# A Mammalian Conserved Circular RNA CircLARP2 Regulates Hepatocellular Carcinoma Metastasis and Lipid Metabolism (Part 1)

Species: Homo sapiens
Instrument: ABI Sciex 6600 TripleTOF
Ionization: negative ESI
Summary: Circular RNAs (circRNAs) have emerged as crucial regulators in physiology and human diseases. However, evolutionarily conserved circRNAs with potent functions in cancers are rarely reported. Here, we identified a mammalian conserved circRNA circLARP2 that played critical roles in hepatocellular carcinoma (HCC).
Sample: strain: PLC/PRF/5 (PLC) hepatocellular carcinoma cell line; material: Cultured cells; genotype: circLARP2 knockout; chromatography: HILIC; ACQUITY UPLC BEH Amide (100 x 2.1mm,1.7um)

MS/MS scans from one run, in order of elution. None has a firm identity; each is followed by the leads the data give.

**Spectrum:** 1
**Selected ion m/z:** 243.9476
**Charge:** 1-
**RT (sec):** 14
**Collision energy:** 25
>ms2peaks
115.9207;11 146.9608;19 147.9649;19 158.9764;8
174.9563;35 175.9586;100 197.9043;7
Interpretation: Likely inorganic or metal-containing ion.

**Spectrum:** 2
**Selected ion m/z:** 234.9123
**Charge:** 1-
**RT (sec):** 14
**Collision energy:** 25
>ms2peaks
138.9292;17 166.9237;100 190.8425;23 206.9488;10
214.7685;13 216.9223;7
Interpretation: Likely inorganic or metal-containing ion.

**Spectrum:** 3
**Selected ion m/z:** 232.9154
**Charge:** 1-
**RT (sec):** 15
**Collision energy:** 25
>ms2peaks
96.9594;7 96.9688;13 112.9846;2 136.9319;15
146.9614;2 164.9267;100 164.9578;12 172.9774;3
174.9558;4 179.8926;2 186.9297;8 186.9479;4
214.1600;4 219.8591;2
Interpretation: Likely inorganic or metal-containing ion.

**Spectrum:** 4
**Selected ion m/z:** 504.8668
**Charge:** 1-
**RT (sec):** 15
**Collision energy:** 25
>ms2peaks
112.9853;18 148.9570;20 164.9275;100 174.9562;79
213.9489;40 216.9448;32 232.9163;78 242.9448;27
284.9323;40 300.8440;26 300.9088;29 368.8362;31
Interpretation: Likely inorganic or metal-containing ion.

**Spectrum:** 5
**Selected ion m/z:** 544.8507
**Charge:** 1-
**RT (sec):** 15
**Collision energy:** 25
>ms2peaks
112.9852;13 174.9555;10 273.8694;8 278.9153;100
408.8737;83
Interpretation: Likely inorganic or metal-containing ion.

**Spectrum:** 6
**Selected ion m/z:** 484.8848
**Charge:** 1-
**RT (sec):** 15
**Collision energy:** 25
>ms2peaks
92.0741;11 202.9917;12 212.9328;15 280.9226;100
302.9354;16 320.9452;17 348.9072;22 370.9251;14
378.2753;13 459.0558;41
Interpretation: Likely inorganic or metal-containing ion.

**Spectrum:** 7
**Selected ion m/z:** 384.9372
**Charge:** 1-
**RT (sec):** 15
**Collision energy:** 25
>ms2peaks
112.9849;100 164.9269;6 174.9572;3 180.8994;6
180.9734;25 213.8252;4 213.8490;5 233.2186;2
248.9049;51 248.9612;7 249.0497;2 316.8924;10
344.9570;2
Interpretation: Likely inorganic or metal-containing ion.

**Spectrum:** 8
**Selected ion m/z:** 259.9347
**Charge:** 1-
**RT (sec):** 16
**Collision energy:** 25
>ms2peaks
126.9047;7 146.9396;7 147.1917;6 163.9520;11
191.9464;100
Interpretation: Likely inorganic or metal-containing ion.
